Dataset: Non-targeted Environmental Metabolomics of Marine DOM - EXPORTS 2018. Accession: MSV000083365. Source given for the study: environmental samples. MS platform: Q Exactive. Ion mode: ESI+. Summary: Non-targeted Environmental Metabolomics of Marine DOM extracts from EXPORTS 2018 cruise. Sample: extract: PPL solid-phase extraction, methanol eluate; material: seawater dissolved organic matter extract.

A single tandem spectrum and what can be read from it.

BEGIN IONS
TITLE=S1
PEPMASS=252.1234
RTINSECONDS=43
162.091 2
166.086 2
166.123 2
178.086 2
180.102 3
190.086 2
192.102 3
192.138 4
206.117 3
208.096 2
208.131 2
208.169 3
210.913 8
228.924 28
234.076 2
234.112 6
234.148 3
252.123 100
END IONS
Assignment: Mass differences fit H2O to 234.112, CH2O2 to 206.117, C2H4O2 to 192.102. Low-mass fragments fit 166.123 C10H16NO+.
